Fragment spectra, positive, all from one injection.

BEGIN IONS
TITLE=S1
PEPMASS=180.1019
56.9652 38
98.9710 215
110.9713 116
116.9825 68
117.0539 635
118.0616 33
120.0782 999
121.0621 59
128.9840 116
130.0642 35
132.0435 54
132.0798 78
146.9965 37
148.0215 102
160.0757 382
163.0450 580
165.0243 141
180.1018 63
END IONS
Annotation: The ion is C10H14NO2+. Some main peaks are unassigned, so the spectrum may be mixed. Eluted at 9.0 min.

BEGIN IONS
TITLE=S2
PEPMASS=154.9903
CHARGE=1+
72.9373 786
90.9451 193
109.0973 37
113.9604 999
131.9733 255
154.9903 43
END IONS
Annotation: Likely inorganic or metal-containing ion. (p = 0.80). Eluted at 9.0 min.

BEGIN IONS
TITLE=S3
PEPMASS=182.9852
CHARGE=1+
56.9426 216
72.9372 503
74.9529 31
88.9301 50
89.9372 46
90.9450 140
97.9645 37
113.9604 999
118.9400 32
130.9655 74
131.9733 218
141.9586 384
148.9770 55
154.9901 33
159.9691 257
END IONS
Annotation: Likely inorganic or metal-containing ion. (p = 0.80). Eluted at 9.0 min.

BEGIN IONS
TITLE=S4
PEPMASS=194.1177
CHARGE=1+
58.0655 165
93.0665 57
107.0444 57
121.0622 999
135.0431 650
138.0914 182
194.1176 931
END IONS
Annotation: The ion is C11H16NO2+. This scan alone may not settle the call. Eluted at 9.0 min.

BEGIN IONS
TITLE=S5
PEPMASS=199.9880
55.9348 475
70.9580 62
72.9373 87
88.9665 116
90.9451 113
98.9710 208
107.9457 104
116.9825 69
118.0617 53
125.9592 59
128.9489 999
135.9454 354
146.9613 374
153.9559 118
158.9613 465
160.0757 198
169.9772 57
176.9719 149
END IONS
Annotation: Likely inorganic or metal-containing ion. (p = 0.80). Eluted at 9.1 min.

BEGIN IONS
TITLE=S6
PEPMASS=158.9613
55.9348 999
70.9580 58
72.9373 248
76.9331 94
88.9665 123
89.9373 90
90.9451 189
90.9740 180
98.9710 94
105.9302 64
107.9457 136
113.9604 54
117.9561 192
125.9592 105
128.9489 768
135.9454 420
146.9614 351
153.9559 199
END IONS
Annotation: Likely inorganic or metal-containing ion. (p = 0.80). Eluted at 9.1 min.

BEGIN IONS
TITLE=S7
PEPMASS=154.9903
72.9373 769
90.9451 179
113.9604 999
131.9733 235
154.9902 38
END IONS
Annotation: Likely inorganic or metal-containing ion. (p = 0.80). Eluted at 9.1 min.

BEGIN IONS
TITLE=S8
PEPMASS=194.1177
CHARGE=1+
58.0655 175 C3H8N+
107.0444 54
121.0622 55
135.0431 751 C8H7O2+ (C3H9N lost)
194.1177 999 C11H16NO2+ (precursor)
END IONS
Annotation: [M]+ of C11H16NO2; best candidate, uncertain: (4-carboxyphenyl)methyl-trimethylazanium, C[N+](C)(C)Cc1ccc(C(=O)O)cc1. (p = 0.58). Eluted at 9.1 min.
Structure candidates for C11H16NO2 [M]+, most likely first: (4-carboxyphenyl)methyl-trimethylazanium, C[N+](C)(C)Cc1ccc(C(=O)O)cc1 (58%); (3-carboxyphenyl)methyl-trimethylazanium, C[N+](C)(C)Cc1cccc(C(=O)O)c1 (6%); something else (36%)

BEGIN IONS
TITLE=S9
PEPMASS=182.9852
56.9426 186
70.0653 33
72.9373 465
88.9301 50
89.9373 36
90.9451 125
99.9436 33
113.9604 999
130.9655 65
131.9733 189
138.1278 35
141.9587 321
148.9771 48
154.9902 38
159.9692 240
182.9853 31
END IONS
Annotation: Likely inorganic or metal-containing ion. (p = 0.80). Eluted at 9.1 min.

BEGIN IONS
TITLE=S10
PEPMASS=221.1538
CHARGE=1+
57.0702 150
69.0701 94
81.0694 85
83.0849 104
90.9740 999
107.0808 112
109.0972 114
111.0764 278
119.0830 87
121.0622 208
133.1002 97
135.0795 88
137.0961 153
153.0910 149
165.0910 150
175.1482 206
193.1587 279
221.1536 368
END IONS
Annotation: Tentative composition C14H21O2+. This spectrum alone may not be enough to confirm it. Some main peaks are unassigned, so the spectrum may be mixed. Eluted at 9.2 min.

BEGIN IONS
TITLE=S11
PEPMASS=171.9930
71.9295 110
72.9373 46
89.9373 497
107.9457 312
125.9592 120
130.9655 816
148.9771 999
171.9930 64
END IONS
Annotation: Likely inorganic or metal-containing ion. (p = 0.80). Eluted at 9.2 min.

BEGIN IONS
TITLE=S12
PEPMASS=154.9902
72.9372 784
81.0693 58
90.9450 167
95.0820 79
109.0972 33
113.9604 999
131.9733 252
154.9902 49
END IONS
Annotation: Likely inorganic or metal-containing ion. (p = 0.80). Eluted at 9.2 min.

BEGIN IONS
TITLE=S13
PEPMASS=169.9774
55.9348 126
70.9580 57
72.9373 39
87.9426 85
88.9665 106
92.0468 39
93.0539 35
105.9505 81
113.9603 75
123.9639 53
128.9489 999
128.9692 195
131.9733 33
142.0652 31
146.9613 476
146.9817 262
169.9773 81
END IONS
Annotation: Likely inorganic or metal-containing ion. (p = 0.80). Eluted at 9.2 min.

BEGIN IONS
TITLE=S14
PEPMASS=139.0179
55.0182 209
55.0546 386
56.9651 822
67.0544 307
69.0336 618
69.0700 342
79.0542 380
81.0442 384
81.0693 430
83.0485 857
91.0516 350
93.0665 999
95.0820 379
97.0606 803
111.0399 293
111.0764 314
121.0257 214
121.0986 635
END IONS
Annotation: Formula: undetermined. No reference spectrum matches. Eluted at 9.2 min.

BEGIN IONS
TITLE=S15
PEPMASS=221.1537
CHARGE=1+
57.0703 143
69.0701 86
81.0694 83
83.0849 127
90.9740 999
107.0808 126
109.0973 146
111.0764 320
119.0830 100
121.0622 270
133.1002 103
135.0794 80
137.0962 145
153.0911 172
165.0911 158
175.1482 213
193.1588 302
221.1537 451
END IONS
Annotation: Tentative composition C14H21O2+. This spectrum alone may not be enough to confirm it. Eluted at 9.2 min.

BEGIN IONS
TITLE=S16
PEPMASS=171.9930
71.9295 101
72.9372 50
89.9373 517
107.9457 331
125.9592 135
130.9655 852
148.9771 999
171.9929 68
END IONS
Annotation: Likely inorganic or metal-containing ion. (p = 0.80). Eluted at 9.3 min.

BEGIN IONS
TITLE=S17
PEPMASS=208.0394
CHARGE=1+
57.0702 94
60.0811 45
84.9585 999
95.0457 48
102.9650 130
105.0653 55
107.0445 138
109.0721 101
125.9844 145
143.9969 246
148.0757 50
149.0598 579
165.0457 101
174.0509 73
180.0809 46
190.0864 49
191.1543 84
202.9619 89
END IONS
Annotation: Likely inorganic or metal-containing ion. (p = 0.80). Eluted at 9.3 min.

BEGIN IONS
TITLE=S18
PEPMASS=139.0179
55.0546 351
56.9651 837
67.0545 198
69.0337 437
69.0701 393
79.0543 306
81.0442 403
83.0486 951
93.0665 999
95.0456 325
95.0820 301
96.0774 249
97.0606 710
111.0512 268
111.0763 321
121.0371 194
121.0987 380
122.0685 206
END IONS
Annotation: Formula: undetermined. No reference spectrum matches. Eluted at 9.3 min.

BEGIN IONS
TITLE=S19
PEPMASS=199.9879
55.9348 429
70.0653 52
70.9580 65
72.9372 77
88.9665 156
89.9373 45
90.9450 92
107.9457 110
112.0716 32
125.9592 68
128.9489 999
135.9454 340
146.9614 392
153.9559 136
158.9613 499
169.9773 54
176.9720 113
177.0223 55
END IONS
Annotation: Likely inorganic or metal-containing ion. (p = 0.80). Eluted at 9.3 min.

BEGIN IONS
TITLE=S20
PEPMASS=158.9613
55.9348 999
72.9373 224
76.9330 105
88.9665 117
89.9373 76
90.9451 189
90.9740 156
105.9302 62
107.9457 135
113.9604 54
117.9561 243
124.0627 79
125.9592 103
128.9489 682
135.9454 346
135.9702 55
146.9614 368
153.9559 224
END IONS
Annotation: Likely inorganic or metal-containing ion. (p = 0.80). Eluted at 9.3 min.

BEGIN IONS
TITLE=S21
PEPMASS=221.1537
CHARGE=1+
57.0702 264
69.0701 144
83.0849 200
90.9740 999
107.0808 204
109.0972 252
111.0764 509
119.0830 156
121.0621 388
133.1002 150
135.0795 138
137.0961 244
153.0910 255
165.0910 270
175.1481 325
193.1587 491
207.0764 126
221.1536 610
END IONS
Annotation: Tentative composition C14H21O2+. This spectrum alone may not be enough to confirm it. Eluted at 9.3 min.

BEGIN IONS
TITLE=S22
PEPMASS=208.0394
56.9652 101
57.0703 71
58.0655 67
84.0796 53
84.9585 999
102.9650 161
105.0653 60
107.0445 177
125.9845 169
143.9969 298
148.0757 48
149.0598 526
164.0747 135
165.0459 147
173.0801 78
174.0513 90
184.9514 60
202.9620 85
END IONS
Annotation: Likely inorganic or metal-containing ion. (p = 0.80). Eluted at 9.4 min.

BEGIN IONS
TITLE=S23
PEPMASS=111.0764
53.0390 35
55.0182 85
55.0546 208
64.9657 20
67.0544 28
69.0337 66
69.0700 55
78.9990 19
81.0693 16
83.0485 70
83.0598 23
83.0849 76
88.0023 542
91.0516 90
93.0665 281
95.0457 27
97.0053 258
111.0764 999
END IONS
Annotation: Formula: undetermined. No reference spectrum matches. Eluted at 9.4 min.

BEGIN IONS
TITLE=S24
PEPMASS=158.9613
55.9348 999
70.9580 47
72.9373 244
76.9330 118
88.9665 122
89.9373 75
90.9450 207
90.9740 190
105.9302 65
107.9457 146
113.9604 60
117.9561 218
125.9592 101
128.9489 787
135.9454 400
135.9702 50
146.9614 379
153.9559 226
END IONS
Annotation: Likely inorganic or metal-containing ion. (p = 0.80). Eluted at 9.4 min.

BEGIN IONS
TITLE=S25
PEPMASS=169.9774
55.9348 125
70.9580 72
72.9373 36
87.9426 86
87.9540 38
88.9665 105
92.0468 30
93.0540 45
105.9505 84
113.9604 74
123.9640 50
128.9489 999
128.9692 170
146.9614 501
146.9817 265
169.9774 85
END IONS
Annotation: Likely inorganic or metal-containing ion. (p = 0.80). Eluted at 9.4 min.

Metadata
Species: Caenorhabditis elegans
Mass spectrometer: Q Exactive HF
Preparation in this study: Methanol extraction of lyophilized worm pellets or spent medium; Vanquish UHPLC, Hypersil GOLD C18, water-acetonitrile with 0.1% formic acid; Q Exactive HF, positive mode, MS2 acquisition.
Run details: method: positive ion mode; material: worm body (endo-metabolome); genotype: cest-33 mutant
Data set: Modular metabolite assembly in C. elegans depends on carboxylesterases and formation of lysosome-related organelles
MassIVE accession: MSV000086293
